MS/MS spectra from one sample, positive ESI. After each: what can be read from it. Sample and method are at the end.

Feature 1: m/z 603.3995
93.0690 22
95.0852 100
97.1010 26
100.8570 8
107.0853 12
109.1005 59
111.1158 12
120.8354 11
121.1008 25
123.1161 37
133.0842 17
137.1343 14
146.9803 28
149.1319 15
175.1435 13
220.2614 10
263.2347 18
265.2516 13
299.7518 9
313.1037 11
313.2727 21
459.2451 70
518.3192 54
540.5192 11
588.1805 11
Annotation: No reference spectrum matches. Formula: undetermined. Fragments with one fitting formula: 149.1319 C11H17+, 123.1161 C9H15+, 121.1008 C9H13+, 111.1158 C8H15+, 109.1005 C8H13+, 107.0853 C8H11+, 97.1010 C7H13+, 95.0852 C7H11+, 93.0690 C7H9+. Retention time: 879 s.

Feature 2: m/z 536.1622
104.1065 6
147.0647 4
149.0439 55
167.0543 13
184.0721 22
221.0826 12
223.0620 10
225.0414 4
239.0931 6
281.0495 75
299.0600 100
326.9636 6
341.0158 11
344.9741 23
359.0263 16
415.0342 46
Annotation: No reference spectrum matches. Formula: undetermined. Fragments with one fitting formula: 149.0439 C5H9O5+, 104.1065 C5H14NO+. Retention time: 847 s.

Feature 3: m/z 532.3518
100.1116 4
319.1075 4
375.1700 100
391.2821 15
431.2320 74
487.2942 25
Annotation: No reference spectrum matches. Ranked ion formulas (unconfirmed): C31H51NO4P+ 0.81. The first would be C31H50NO4P as [M+H]+. Assuming C31H51NO4P+: fragments: 487.2942 C29H44O4P+, 431.2320 C25H36O4P+, 375.1700 C21H28O4P+, 319.1075 C17H20O4P+. Losses from the precursor: C2H7N to 487.2942. Retention time: 940 s.

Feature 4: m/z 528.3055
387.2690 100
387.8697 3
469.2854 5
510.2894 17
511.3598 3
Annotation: Composition C27H47NO7P+; not identified further. This scan alone may not settle the call. Retention time: 916 s.

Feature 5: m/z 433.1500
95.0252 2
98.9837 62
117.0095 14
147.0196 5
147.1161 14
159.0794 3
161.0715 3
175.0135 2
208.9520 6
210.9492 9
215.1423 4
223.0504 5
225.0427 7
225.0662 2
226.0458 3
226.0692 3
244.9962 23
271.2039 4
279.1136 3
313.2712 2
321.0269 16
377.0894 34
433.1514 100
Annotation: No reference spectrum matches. Formula: undetermined. Losses from the precursor: C4H8 to 377.0894. Fragments with one fitting formula: 147.1161 C11H15+. Retention time: 907 s.

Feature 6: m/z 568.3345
104.1065 59 C5H14NO+
146.9809 15 C2H5NaO4P+
184.0721 22
363.2867 5
509.2607 100 C25H43NaO7P+ loss of C3H9N
568.3347 4 precursor
Annotation: C28H52NNaO7P+; most likely C28H52NO7P as [M+Na]+. No structure assigned. Class: Glycerophospholipids. Retention time: 918 s.

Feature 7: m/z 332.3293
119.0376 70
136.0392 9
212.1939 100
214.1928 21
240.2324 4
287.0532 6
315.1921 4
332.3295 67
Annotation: Composition C23H42N+; not identified further. This scan alone may not settle the call. Some main peaks are unassigned, so the spectrum may be mixed. Retention time: 869 s.

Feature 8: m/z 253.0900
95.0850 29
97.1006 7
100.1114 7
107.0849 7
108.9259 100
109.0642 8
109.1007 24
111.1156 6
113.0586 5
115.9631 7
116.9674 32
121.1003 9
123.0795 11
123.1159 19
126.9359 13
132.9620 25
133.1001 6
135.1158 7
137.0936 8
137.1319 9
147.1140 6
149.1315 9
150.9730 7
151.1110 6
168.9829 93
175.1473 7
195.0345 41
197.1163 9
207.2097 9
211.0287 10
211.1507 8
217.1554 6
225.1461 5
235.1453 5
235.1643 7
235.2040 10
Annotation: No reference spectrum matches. Formula: undetermined. Fragments with one fitting formula: 151.1110 C10H15O+, 149.1315 C11H17+, 135.1158 C10H15+, 133.1001 C10H13+, 123.1159 C9H15+, 121.1003 C9H13+, 111.1156 C8H15+, 109.1007 C8H13+, 109.0642 C7H9O+, 107.0849 C8H11+, 97.1006 C7H13+, 95.0850 C7H11+. Retention time: 898 s.

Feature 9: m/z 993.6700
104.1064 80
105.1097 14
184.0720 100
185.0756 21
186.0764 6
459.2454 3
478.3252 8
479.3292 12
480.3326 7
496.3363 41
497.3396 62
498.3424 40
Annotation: Best ion formula, uncertain: C48H101N2O14P2+. What was isolated is the M+2 isotope of that ion. Retention time: 962 s.

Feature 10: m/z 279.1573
95.0849 17 C7H11+
109.1008 18 C8H13+
121.1007 15 C9H13+
123.0800 7 C8H11O+
123.1163 13 C9H15+
133.1003 6 C10H13+
137.0960 8 C9H13O+
147.0991 6
149.0223 100 C8H5O3+
151.1474 7 C11H19+
179.9650 6
201.0447 16
219.0538 7
219.2092 8
261.1712 9
261.2202 10
Annotation: C16H23O4+; most likely C16H22O4 as [M+H]+. No structure assigned. Retention time: 865 s.
Possible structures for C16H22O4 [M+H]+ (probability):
Dibutyl phthalate, CCCCOC(=O)c1ccccc1C(=O)OCCCC: 0.30
Diisobutyl phthalate, CC(C)COC(=O)c1ccccc1C(=O)OCC(C)C: 0.07
other: 0.63

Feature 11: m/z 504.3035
363.2474 44
443.2550 4 C23H40O6P+ loss of C2H7NO
486.2945 100 C25H45NO6P+ loss of H2O
487.2438 22
Annotation: Likely the lipid LPE 20:3 (C25H46NO7P, [M+H]+). This scan alone may not settle the call. Retention time: 940 s.

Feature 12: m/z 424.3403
93.0696 2 C7H9+
95.0851 22 C7H11+
97.1008 8 C7H13+
105.0700 2
107.0850 3 C8H11+
109.1007 21 C8H13+
111.1160 3 C8H15+
113.0954 16 C7H13O+
119.0843 2 C9H11+
121.1005 5 C9H13+
123.1162 12 C9H15+
133.0847 2
133.1006 6 C10H13+
135.1158 4 C10H15+
137.1316 7 C10H17+
144.1010 21 C7H14NO2+
147.1157 3 C11H15+
149.1319 4 C11H17+
151.1105 2 C10H15O+
151.1474 2
161.1318 3 C12H17+
163.1471 3 C12H19+
165.1632 2
175.1475 2 C13H19+
184.0719 2
189.1615 2
221.2257 2 C16H29+
230.2440 2
245.2247 7 C18H29+
252.2668 9 C17H34N+
263.2352 21 C18H31O+
270.2774 2 C17H36NO+
281.2437 2
312.3597 2
365.2665 46 C22H37O4+ loss of C3H9N
424.3395 100 precursor
Annotation: Best ion formula, uncertain: C25H46NO4+. Retention time: 984 s.

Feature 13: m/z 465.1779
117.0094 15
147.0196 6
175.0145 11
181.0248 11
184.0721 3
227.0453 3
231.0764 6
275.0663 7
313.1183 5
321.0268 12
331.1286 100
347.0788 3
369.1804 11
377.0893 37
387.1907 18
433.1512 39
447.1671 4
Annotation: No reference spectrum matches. Ranked ion formulas (unconfirmed): C20H35O8P2+ 0.37. Losses from the precursor: CH4O to 433.1512. Retention time: 889 s.

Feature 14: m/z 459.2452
146.9809 30 C2H5NaO4P+
313.2721 22 C19H37O3+
339.2881 1
403.2023 2
415.2190 3 C19H37NaO6P+ loss of C2H4O
459.2456 100 precursor
Annotation: [M+Na]+ of C21H41O7P; a weak lead is C=COP(=O)(O)OCC(O)COC(=O)CCCCCCCCCCCCCCC or something close to it. Retention time: 985 s.
Possible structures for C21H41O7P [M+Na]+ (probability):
C=COP(=O)(O)OCC(O)COC(=O)CCCCCCCCCCCCCCC: 0.25
CCCCCCCCCCCCCCCC(=O)OCC(O)COP1(=O)OCCO1 (in silico): 0.10
other: 0.65

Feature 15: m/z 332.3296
91.0538 2
119.0849 68 C9H11+
212.2359 17 C14H30N+
214.2517 3
240.2674 2
332.3292 100 precursor
Annotation: [M]+ of C23H42N; a weak lead is dodecyl-[(4-ethylphenyl)methyl]-dimethylazanium, CCCCCCCCCCCC[N+](C)(C)Cc1ccc(CC)cc1 or something close to it. Retention time: 930 s.
Possible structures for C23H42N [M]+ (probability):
dodecyl-[(4-ethylphenyl)methyl]-dimethylazanium, CCCCCCCCCCCC[N+](C)(C)Cc1ccc(CC)cc1: 0.42
other: 0.58

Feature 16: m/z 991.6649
478.3575 15
496.3640 100
497.0703 4
510.3613 7
599.4338 35 C30H63O11+
Annotation: Composition C48H101N2O14P2+; not identified further. This scan alone may not settle the call. Retention time: 957 s.

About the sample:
Species: Mus musculus
Mass spectrometer: LTQ Orbitrap Velos
Study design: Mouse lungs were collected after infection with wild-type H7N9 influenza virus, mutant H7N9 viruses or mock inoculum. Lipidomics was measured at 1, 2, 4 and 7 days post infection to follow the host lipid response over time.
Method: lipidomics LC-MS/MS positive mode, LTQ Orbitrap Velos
Material: lung
Time: 2 days
Title: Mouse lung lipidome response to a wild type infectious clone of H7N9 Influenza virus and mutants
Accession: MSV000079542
